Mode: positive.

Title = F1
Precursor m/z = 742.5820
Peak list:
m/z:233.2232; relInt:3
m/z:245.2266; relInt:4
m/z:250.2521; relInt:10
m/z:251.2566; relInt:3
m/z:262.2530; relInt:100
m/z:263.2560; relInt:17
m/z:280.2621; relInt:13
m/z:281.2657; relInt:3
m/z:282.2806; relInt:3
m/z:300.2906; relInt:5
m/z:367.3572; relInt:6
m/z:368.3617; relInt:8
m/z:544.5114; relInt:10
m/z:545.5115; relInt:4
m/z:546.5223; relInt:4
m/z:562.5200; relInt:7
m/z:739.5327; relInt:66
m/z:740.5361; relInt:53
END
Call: C42H80NO9+; most likely C42H79NO9 as [M+H]+. No structure assigned. Observed at 9.1 min.

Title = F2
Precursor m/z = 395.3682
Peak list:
m/z:95.0836; relInt:24
m/z:105.0699; relInt:17; ann:C8H9+
m/z:107.0859; relInt:17; ann:C8H11+
m/z:109.1022; relInt:15; ann:C8H13+
m/z:119.0844; relInt:17; ann:C9H11+
m/z:131.0848; relInt:36; ann:C10H11+
m/z:133.1019; relInt:42; ann:C10H13+
m/z:145.1007; relInt:100; ann:C11H13+
m/z:147.1153; relInt:42; ann:C11H15+
m/z:157.1035; relInt:22
m/z:159.1152; relInt:84; ann:C12H15+
m/z:173.1327; relInt:23; ann:C13H17+
m/z:185.1304; relInt:16; ann:C14H17+
m/z:187.1474; relInt:23; ann:C14H19+
m/z:199.1466; relInt:23; ann:C15H19+ loss of C14H28
m/z:213.1656; relInt:17
m/z:255.2076; relInt:17
m/z:395.3637; relInt:39; ann:precursor
END
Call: Best ion formula, uncertain: C29H47+. Class: Steroids and steroid derivatives. Confidence 0.88. Observed at 7.2 min.
Structure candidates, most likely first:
- Ikshusterol, CCC(CCC(C)C1CCC2C3C(O)C=C4CC(O)CCC4(C)C3CCC12C)C(C)C as [M+H-2H2O]+ 0.19
- Stigmast-4-ene-3,6-diol, CCC(CCC(C)C1CCC2C3CC(O)C4=CC(O)CCC4(C)C3CCC12C)C(C)C as [M+H-2H2O]+ 0.04
- CCC(CCC(C)C1CCC2C3C=CC4=CC=CCC4(C)C3CCC12C)C(C)C as [M+H]+ 0.04
- other 0.73

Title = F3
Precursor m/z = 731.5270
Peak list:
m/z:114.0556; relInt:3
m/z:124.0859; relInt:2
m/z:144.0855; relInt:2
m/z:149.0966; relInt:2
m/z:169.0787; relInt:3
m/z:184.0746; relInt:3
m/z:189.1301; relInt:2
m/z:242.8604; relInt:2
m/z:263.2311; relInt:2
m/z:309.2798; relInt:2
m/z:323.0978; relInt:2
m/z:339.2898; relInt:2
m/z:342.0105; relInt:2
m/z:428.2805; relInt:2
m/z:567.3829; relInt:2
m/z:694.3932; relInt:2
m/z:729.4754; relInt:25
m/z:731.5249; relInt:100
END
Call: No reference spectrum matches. No formula scored well. By mass alone: 149.0966 C10H13O+, 114.0556 C5H8NO2+. Observed at 8.0 min.

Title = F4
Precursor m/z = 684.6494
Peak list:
m/z:137.0503; relInt:3
m/z:252.2660; relInt:12; ann:C17H34N+
m/z:254.2864; relInt:3
m/z:264.2676; relInt:38; ann:C18H34N+
m/z:265.2566; relInt:14
m/z:282.2791; relInt:100; ann:C18H36NO+
m/z:283.2812; relInt:16
m/z:284.2830; relInt:2
m/z:300.2872; relInt:27; ann:C18H38NO2+
m/z:301.2913; relInt:11
m/z:318.2963; relInt:7
m/z:630.6185; relInt:3
m/z:648.6271; relInt:12; ann:C42H82NO3+ loss of 2 H2O
m/z:649.6262; relInt:3
m/z:650.6261; relInt:3
m/z:666.6405; relInt:23; ann:C42H84NO4+ loss of H2O
m/z:667.6385; relInt:12
m/z:684.6591; relInt:3
END
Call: Tentatively the lipid Cer 42:0;O4 (C42H85NO5, [M+H]+). Confidence 0.52. Observed at 9.2 min.

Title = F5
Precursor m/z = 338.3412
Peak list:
m/z:95.0843; relInt:68; ann:C7H11+
m/z:96.0877; relInt:29
m/z:97.0653; relInt:76; ann:C6H9O+
m/z:97.1016; relInt:72; ann:C7H13+
m/z:100.0745; relInt:32; ann:C5H10NO+
m/z:107.0846; relInt:62; ann:C8H11+
m/z:109.0983; relInt:25
m/z:111.0788; relInt:54; ann:C7H11O+
m/z:114.0907; relInt:67; ann:C6H12NO+
m/z:121.1008; relInt:89; ann:C9H13+
m/z:123.1161; relInt:39; ann:C9H15+
m/z:125.0948; relInt:47; ann:C8H13O+
m/z:135.1171; relInt:100; ann:C10H15+
m/z:139.1112; relInt:36; ann:C9H15O+ loss of C13H29N
m/z:149.1322; relInt:51; ann:C11H17+ loss of C11H27NO
m/z:177.1617; relInt:26
m/z:221.2204; relInt:25
m/z:338.3411; relInt:62; ann:precursor
END
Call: C22H44NO+; most likely C22H43NO as [M+H]+. No structure assigned. Class: Fatty Acyls. Confidence 0.96. Observed at 8.4 min.

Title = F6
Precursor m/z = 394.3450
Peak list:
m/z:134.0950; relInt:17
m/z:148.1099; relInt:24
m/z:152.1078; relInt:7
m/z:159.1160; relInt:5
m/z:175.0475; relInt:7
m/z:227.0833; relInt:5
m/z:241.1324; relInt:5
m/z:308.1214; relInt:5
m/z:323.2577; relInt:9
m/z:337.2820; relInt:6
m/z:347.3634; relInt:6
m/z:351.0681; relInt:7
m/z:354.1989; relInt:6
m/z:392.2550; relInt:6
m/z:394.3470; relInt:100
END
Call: Best ion formula, uncertain: C28H44N+. Observed at 9.0 min.

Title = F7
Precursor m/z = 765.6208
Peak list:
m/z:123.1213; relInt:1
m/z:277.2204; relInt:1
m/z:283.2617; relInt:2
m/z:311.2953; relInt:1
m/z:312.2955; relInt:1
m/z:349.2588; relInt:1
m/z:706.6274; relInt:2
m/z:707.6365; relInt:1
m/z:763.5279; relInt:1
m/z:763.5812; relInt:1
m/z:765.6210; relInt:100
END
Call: Best ion formula, uncertain: C44H86NaO8+. Another ion of the same compound would help confirm this. Observed at 9.3 min.

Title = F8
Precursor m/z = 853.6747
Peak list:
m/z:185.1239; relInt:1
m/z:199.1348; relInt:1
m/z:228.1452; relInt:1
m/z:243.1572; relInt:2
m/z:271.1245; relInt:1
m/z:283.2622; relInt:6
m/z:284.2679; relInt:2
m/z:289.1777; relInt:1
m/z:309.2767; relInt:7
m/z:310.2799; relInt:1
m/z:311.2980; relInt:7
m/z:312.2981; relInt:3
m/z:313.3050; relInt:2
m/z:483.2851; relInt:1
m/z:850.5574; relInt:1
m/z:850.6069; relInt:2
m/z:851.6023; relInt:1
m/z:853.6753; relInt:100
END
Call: Best ion formula, uncertain: C50H93O10+. Observed at 8.4 min.

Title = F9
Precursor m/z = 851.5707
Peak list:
m/z:283.2618; relInt:4; ann:C18H35O2+
m/z:284.2661; relInt:3
m/z:285.2685; relInt:1
m/z:851.5687; relInt:100; ann:precursor
END
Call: Best ion formula, uncertain: C42H84NaO15+. Confidence 0.66. Observed at 7.5 min.
Structure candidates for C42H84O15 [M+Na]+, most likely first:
- CCCCCCCCCCCCCCCC(=O)OCCOCCOCCOCCOCCOCCOCCOCCOCCOCCOCCOCCOCCO 0.48
- other 0.52

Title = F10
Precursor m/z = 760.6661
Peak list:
m/z:283.2628; relInt:100; ann:C18H35O2+
m/z:284.2651; relInt:17
m/z:311.2935; relInt:86; ann:C20H39O2+
m/z:312.2963; relInt:15
m/z:313.3001; relInt:3
END
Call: [M+NH4]+ of C44H86O8; probably CCCCCCCCCCCCCCCCCC(=O)OCCOCCOCCOCCOCCOC(=O)CCCCCCCCCCCCCCC or a near isomer. Class: Glycerolipids. Confidence 0.78. Observed at 9.4 min.
Structure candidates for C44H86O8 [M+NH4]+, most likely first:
- CCCCCCCCCCCCCCCCCC(=O)OCCOCCOCCOCCOCCOC(=O)CCCCCCCCCCCCCCC 0.78
- other 0.22

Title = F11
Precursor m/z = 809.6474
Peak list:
m/z:157.1204; relInt:1
m/z:283.2643; relInt:4; ann:C18H35O2+
m/z:284.2678; relInt:3
m/z:311.2911; relInt:1; ann:C20H39O2+
m/z:312.2999; relInt:2
m/z:313.2969; relInt:1
m/z:447.2959; relInt:1; ann:C23H43O8+
m/z:809.6446; relInt:100; ann:precursor
END
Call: [M+Na]+ of C46H90O9; a weak lead is CCCCCCCCCCCCCCCCCC(=O)OCCOCCOCCOCCOCCOCCOC(=O)CCCCCCCCCCCCCCC or something close to it. Another ion of the same compound would help confirm this. Confidence 0.67. Observed at 8.9 min.

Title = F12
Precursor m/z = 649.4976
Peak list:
m/z:95.0834; relInt:20
m/z:107.0860; relInt:29; ann:C8H11+
m/z:121.1001; relInt:17; ann:C9H13+
m/z:134.1036; relInt:19
m/z:135.1166; relInt:18; ann:C10H15+
m/z:147.1195; relInt:21
m/z:149.1290; relInt:20
m/z:173.1294; relInt:16
m/z:177.1641; relInt:21; ann:C13H21+
m/z:187.0737; relInt:100; ann:C12H11O2+
m/z:191.1816; relInt:28
m/z:203.1786; relInt:30; ann:C15H23+
m/z:217.1960; relInt:17; ann:C16H25+
m/z:223.1085; relInt:17
m/z:227.1035; relInt:37
m/z:253.1221; relInt:28; ann:C17H17O2+
m/z:647.4717; relInt:22
m/z:649.5009; relInt:28; ann:precursor
END
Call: Best ion formula, uncertain: C46H65O2+. Class: Prenol lipids. Confidence 0.68. Observed at 8.8 min.
Structure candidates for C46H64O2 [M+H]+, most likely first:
- menaquinone-7, CC(C)=CCCC(C)=CCCC(C)=CCCC(C)=CCCC(C)=CCCC(C)=CCCC(C)=CCC1=C(C)C(=O)c2ccccc2C1=O 0.34
- other 0.66

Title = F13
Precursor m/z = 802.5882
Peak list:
m/z:133.0855; relInt:4; ann:C6H13O3+
m/z:177.1107; relInt:3
m/z:283.2630; relInt:100; ann:C18H35O2+
m/z:284.2663; relInt:20
m/z:285.2702; relInt:2
m/z:802.5894; relInt:2; ann:precursor
END
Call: [M+NH4]+ of C40H80O14; probably CCCCCCCCCCCCCCCC(=O)OCCOCCOCCOCCOCCOCCOCCOCCOCCOCCOCCOCCO or a near isomer. Class: Fatty Acyls. Confidence 0.71. Observed at 7.6 min.
Structure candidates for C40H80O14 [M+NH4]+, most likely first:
- CCCCCCCCCCCCCCCC(=O)OCCOCCOCCOCCOCCOCCOCCOCCOCCOCCOCCOCCO 0.71
- other 0.29

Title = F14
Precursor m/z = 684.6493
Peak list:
m/z:135.1172; relInt:3
m/z:252.2690; relInt:9; ann:C17H34N+
m/z:254.2861; relInt:5
m/z:264.2691; relInt:53; ann:C18H34N+
m/z:265.2510; relInt:17; ann:C18H33O+
m/z:270.2790; relInt:4; ann:C17H36NO+
m/z:282.2786; relInt:100; ann:C18H36NO+
m/z:283.2805; relInt:20
m/z:300.2890; relInt:42; ann:C18H38NO2+
m/z:301.2924; relInt:9
m/z:318.2997; relInt:5; ann:C18H40NO3+
m/z:384.3839; relInt:8; ann:C24H50NO2+
m/z:630.6299; relInt:3
m/z:648.6305; relInt:8; ann:C42H82NO3+ loss of 2 H2O
m/z:649.6360; relInt:5
m/z:666.6417; relInt:32; ann:C42H84NO4+ loss of H2O
m/z:667.6417; relInt:13
m/z:684.6478; relInt:3; ann:precursor
END
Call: Tentatively the lipid Cer 42:0;O4 (C42H85NO5, [M+H]+). Confidence 0.53. Observed at 9.3 min.

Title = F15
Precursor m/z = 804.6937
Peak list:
m/z:283.2624; relInt:100; ann:C18H35O2+
m/z:284.2666; relInt:17
m/z:311.2932; relInt:83; ann:C20H39O2+
m/z:312.3005; relInt:17
m/z:313.2993; relInt:4
m/z:801.5710; relInt:7
m/z:802.5756; relInt:6
m/z:804.6871; relInt:3; ann:precursor
END
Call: [M+NH4]+ of C46H90O9; probably CCCCCCCCCCCCCCCCCC(=O)OCCOCCOCCOCCOCCOCCOC(=O)CCCCCCCCCCCCCCC or a near isomer. Confidence 0.73. Observed at 9.0 min.
Structure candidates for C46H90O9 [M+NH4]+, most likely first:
- CCCCCCCCCCCCCCCCCC(=O)OCCOCCOCCOCCOCCOCCOC(=O)CCCCCCCCCCCCCCC 0.73
- other 0.27

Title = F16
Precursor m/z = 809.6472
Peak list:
m/z:128.0770; relInt:1
m/z:157.1210; relInt:10; ann:C9H17O2+
m/z:158.1230; relInt:2
m/z:215.0915; relInt:1; ann:C10H15O5+
m/z:227.2016; relInt:2; ann:C14H27O2+
m/z:266.1130; relInt:1
m/z:283.2569; relInt:3
m/z:284.2642; relInt:4
m/z:299.2509; relInt:1
m/z:309.2767; relInt:11
m/z:310.2817; relInt:4
m/z:311.2835; relInt:3
m/z:312.2960; relInt:2
m/z:379.3530; relInt:3
m/z:380.3586; relInt:3
m/z:805.6865; relInt:1
m/z:807.5437; relInt:1
m/z:809.6487; relInt:100; ann:precursor
END
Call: [M+Na]+ of C46H90O9; a weak lead is CCCCCCCCCCCCCCCCCC(=O)OCCOCCOCCOCCOCCOCCOC(=O)CCCCCCCCCCCCCCC or something close to it. Another ion of the same compound would help confirm this. Confidence 0.65. Observed at 8.9 min.

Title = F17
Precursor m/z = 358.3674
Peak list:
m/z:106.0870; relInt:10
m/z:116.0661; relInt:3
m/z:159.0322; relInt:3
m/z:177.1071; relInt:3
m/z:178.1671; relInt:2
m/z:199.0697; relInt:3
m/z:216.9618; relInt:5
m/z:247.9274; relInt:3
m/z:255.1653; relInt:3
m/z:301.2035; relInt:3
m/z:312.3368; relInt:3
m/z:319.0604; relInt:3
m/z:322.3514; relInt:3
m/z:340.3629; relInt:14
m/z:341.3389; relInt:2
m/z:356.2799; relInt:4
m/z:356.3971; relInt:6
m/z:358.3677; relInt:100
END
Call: Best ion formula, uncertain: C22H48NO2+. A better scan would help confirm this. Observed at 6.7 min.

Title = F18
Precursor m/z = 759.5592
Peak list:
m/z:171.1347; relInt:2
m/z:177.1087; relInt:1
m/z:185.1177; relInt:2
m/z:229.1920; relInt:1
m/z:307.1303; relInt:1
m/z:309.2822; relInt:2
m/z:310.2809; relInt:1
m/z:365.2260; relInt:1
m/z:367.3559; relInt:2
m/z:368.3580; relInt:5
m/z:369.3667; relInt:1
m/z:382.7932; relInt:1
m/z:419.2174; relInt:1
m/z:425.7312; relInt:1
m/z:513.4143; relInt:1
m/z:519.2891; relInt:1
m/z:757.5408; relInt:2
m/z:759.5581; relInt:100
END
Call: Composition C40H80NaO11+; not identified further. Another ion of the same compound would help confirm this. Observed at 9.1 min.

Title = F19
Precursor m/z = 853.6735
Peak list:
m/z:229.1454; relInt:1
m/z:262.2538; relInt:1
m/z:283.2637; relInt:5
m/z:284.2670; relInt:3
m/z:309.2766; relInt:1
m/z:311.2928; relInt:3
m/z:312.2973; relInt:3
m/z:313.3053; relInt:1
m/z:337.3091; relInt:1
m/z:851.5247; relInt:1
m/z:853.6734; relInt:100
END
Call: Best ion formula, uncertain: C48H94NaO10+. Another ion of the same compound would help confirm this. Observed at 8.5 min.

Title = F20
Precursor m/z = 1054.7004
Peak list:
m/z:102.0558; relInt:7; ann:C4H8NO2+
m/z:199.1796; relInt:25; ann:C11H23N2O+
m/z:201.1223; relInt:18; ann:C9H17N2O3+
m/z:227.1750; relInt:39; ann:C12H23N2O2+
m/z:229.1169; relInt:10; ann:C10H17N2O4+
m/z:240.2324; relInt:13; ann:C15H30NO+
m/z:245.1838; relInt:8
m/z:326.2463; relInt:8; ann:C22H32NO+
m/z:328.1865; relInt:20
m/z:342.2012; relInt:7
m/z:342.2636; relInt:18
m/z:370.2588; relInt:100
m/z:371.2615; relInt:27
m/z:441.2679; relInt:24
m/z:483.3438; relInt:44
m/z:484.3473; relInt:10
m/z:596.4295; relInt:13
m/z:685.4488; relInt:11
END
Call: [M+H]+ of C53H95N7O14; a weak lead is CCC(C)CCCCCCCCC(O)CC(=O)NC(CCC(=O)O)C(=O)NC(CC(C)C)C(=O)NC(CC(C)C)C(=O)NC(C(=O)NC(CC(=O)O)C(=O)NC(CC(C)C)C(=O)NC(CC(C)C)C(=O)O)C(C)C or something close to it. Confidence 0.52. Observed at 7.1 min.
Structure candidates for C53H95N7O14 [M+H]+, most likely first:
- Gageostatin B, CCC(C)CC(C)CCCCCC(O)CC(=O)NC(CCC(=O)O)C(=O)NC(CC(C)C)C(=O)NC(CC(C)C)C(=O)NC(C(=O)NC(CC(=O)O)C(=O)NC(CC(C)C)C(=O)NC(CC(C)C)C(=O)O)C(C)C 0.10
- CCC(C)CCCCCCCCC(O)CC(=O)NC(CCC(=O)O)C(=O)NC(CC(C)C)C(=O)NC(CC(C)C)C(=O)NC(C(=O)NC(CC(=O)O)C(=O)NC(CC(C)C)C(=O)NC(CC(C)C)C(=O)O)C(C)C 0.09
- CC(C)CCCCCCCCCC(O)CC(=O)NC(CCC(=O)O)C(=O)NC(CC(C)C)C(=O)NC(CC(C)C)C(=O)NC(C(=O)NC(CC(=O)O)C(=O)NC(CC(C)C)C(=O)NC(CC(C)C)C(=O)O)C(C)C 0.08
- other 0.73

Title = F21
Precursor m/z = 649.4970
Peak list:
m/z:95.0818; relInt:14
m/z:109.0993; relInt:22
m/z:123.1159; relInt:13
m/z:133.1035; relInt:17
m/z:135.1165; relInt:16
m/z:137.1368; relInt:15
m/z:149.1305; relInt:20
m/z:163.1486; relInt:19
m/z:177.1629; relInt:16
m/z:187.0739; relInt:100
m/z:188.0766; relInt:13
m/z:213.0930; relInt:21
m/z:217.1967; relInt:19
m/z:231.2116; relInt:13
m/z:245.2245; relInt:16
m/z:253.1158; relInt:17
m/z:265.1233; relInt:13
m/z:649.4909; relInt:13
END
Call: C46H65O2+; most likely C46H64O2 as [M+H]+. No structure assigned. Observed at 8.8 min.

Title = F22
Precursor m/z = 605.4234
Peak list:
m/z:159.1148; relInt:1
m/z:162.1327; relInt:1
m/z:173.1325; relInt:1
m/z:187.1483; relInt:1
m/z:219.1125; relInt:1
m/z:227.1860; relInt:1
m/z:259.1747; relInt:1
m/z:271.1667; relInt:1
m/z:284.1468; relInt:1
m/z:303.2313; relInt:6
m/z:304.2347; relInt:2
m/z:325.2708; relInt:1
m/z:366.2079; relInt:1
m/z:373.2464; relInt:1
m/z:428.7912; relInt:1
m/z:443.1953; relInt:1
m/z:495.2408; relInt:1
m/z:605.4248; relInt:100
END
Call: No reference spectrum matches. No formula scored well. By mass alone: 173.1325 C13H17+. Observed at 6.7 min.

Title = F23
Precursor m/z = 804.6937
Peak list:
m/z:283.2625; relInt:100; ann:C18H35O2+
m/z:284.2654; relInt:19
m/z:285.2691; relInt:3
m/z:311.2943; relInt:88; ann:C20H39O2+
m/z:312.2982; relInt:21
m/z:313.2976; relInt:3
m/z:801.5712; relInt:21
m/z:802.5715; relInt:18
m/z:804.6926; relInt:2; ann:precursor
END
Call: [M+NH4]+ of C46H90O9; probably CCCCCCCCCCCCCCCCCC(=O)OCCOCCOCCOCCOCCOCCOC(=O)CCCCCCCCCCCCCCC or a near isomer. Confidence 0.73. Observed at 9.0 min.
Structure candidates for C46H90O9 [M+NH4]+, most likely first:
- CCCCCCCCCCCCCCCCCC(=O)OCCOCCOCCOCCOCCOCCOC(=O)CCCCCCCCCCCCCCC 0.73
- other 0.27

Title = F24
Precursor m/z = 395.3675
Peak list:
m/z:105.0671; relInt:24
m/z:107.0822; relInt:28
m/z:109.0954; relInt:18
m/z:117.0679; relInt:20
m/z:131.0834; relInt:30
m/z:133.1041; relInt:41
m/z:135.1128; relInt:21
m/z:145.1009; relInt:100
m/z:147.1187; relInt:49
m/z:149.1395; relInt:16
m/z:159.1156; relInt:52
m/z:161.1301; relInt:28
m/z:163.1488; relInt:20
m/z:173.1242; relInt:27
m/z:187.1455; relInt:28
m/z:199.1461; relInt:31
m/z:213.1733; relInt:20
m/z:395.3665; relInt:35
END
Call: Best ion formula, uncertain: C29H47+. Some main peaks are unassigned, so the spectrum may be mixed. Observed at 7.2 min.

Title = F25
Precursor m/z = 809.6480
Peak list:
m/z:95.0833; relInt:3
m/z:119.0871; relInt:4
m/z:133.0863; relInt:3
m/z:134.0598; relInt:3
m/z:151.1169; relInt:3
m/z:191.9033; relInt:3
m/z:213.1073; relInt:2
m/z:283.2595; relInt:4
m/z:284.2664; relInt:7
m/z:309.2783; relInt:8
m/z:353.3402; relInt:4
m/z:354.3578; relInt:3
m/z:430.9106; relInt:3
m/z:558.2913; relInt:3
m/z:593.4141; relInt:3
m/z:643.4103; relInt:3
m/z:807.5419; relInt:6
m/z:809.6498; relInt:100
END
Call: Best ion formula, uncertain: C46H90NaO9+. Another ion of the same compound would help confirm this. Observed at 8.9 min.

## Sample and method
Species: Actinomycetes
Dataset: T ISH SEVEN STRAIN MODELLING
